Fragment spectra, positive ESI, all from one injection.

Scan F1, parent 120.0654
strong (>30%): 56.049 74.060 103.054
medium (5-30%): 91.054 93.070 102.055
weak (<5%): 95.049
The ion is C4H10NO3+. Retention 17.7 min. Collision energy 50.

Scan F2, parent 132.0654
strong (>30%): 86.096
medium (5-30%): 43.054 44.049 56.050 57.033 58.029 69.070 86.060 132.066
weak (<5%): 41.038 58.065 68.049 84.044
The ion is C5H10NO3+. Some main peaks are unassigned, so the spectrum may be mixed. The spectrum may be mixed. Retention 17.7 min. Collision energy 50.

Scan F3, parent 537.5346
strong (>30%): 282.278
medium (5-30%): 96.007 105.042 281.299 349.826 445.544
Best ion formula, uncertain: C34H69N2O2+. Retention 17.7 min. Collision energy 50.

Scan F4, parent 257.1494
strong (>30%): 70.065 [C4H8N+ (C8H13NO4 lost)] 98.060 [C5H8NO+ (C7H13NO3 lost)] 98.096 [C6H12N+ (C6H9NO4 lost)]
medium (5-30%): 126.056 [C6H8NO2+ (C6H13NO2 lost)] 142.914
Ion C12H21N2O4+, likely [M+H]+ of C12H20N2O4; structure open. Likely class: Carboxylic acids and derivatives. Retention 17.7 min. Collision energy 50.
Candidates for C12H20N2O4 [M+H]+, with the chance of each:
CCC(C)C(NC(=O)CN1CCCC1=O)C(=O)O 0.10
CC(C)CC(NC(=O)C1CCCN1C=O)C(=O)O (in silico) 0.06
CCC(C)C(NC(=O)C1CCCN1C=O)C(=O)O (in silico) 0.05
CC(C)CC(NC(=O)CN1CCCC1=O)C(=O)O 0.03
other 0.76

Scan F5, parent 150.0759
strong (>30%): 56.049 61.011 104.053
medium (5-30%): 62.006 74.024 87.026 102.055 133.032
Ion C5H12NO4+, likely [M+H]+ of C5H11NO4; structure open. Some main peaks are unassigned, so the spectrum may be mixed. The spectrum may be mixed. Retention 17.7 min. Collision energy 50.

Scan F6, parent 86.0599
strong (>30%): 41.039 [C3H5+ (CH3NO lost)] 44.049 [C2H6N+ (C2H2O lost)] 69.070
medium (5-30%): 43.054 [C3H7+ (HNCO lost)] 57.057 58.065 [C3H8N+ (CO lost)] 86.060 [C4H8NO+ (precursor)]
weak (<5%): 42.034 [C2H4N+ (C2H4O lost)] 69.033 [C4H5O+ (NH3 lost)]
Ion C4H8NO+, likely [M+H]+ of C4H7NO; structure open. The spectrum may be mixed. Retention 17.7 min. Collision energy 50.
Candidates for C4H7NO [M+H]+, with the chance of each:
pyrrolidin-3-one, O=C1CCNC1 0.10
2-methylazetidin-3-one, CC1NCC1=O 0.03
other 0.87

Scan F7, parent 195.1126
strong (>30%): 45.034 [C2H5O+ (C8H10N2O lost)] 70.065 [C4H8N+ (C6H7NO2 lost)] 72.012 98.060 [C5H8NO+ (C5H7NO lost)] 195.113 [C10H15N2O2+ (precursor)]
Ion C10H15N2O2+, likely [M+H]+ of C10H14N2O2; structure open. The spectrum may be mixed. Retention 17.7 min. Collision energy 50.
Candidates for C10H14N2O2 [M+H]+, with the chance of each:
O=C1C2CCCN2C(=O)C2CCCN12 0.32
other 0.68

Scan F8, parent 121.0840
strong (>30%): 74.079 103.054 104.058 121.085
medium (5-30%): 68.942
The ion is C8H10N+. The selected precursor is its M+1 isotope peak. The spectrum may be mixed. Retention 17.7 min. Collision energy 50.

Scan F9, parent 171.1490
strong (>30%): 46.065 [C2H8N+ (C7H11NO lost)] 72.044 [C3H6NO+ (C6H13N lost)] 89.072 [C3H9N2O+ (C6H10 lost)] 100.958 112.850
Ion C9H19N2O+, likely [M+H]+ of C9H18N2O; structure open. Likely class: Organic carbonic acids and derivatives. Retention 17.7 min. Collision energy 50.
Candidates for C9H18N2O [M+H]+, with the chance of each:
3-Cyclohexyl-1,1-dimethylurea, CN(C)C(=O)NC1CCCCC1 0.18
other 0.82

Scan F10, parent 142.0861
strong (>30%): 70.065 [C4H8N+ (C3H4O2 lost)] 142.086 [C7H12NO2+ (precursor)]
medium (5-30%): 55.943 60.054
Ion C7H12NO2+, likely [M+H]+ of C7H11NO2; structure open. Retention 17.7 min. Collision energy 50.

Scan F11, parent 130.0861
strong (>30%): 84.044 [C4H6NO+ (C2H6O lost)] 84.081 [C5H10N+ (CH2O2 lost)]
medium (5-30%): 56.049 [C3H6N+ (C3H6O2 lost)] 130.086 [C6H12NO2+ (precursor)]
Tentatively Pipecolic acid, O=C(O)C1CCCCN1 (C6H11NO2, [M+H]+). Likely class: Carboxylic acids and derivatives. Retention 17.8 min. Collision energy 50.
Candidates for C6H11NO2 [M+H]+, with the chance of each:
Pipecolic acid, O=C(O)C1CCCCN1 0.70
other 0.30

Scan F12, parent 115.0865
strong (>30%): 70.065 [C4H8N+ (CH3NO lost)]
medium (5-30%): 115.087 [C5H11N2O+ (precursor)]
weak (<5%): 74.979 81.898
Ion C5H11N2O+, likely [M+H]+ of C5H10N2O; structure open. Likely class: Carboxylic acids and derivatives. Retention 17.8 min. Collision energy 50.
Candidates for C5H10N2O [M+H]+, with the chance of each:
prolinamide, NC(=O)C1CCCN1 0.25
3-aminopiperidin-2-one, NC1CCCNC1=O 0.04
other 0.71

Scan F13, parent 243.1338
strong (>30%): 84.081 [C5H10N+ (C6H9NO4 lost)] 98.096 [C6H12N+ (C5H7NO4 lost)]
medium (5-30%): 86.097 [C5H12N+ (C6H7NO4 lost)] 98.060 [C5H8NO+ (C6H11NO3 lost)] 107.066
Best ion formula, uncertain: C11H19N2O4+. Retention 17.8 min. Collision energy 50.

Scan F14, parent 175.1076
strong (>30%): 72.081 [C4H10N+ (C3H5NO3 lost)] 79.046 84.081 [C5H10N+ (C2H5NO3 lost)] 112.076 [C6H10NO+ (CH5NO2 lost)]
Ion C7H15N2O3+, likely [M+H]+ of C7H14N2O3; structure open. Likely class: Carboxylic acids and derivatives. Retention 17.8 min. Collision energy 50.
Candidates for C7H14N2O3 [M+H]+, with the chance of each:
N-epsilon-Formyl-L-lysine, NC(CCCCNC=O)C(=O)O 0.28
other 0.72

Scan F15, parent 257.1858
strong (>30%): 98.060 [C5H8NO+ (C8H17NO2 lost)] 98.096 [C6H12N+ (C7H13NO3 lost)]
medium (5-30%): 52.937 70.065 [C4H8N+ (C9H17NO3 lost)] 94.898
Ion C13H25N2O3+, likely [M+H]+ of C13H24N2O3; structure open. The spectrum may be mixed. Retention 17.8 min. Collision energy 50.

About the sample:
Species: Escherichia coli
MS platform: Thermo Orbitrap Exploris 240
Sample: time: 4 h; material: culture supernatant; strain: clinical isolate; dose: 4x MIC
Project: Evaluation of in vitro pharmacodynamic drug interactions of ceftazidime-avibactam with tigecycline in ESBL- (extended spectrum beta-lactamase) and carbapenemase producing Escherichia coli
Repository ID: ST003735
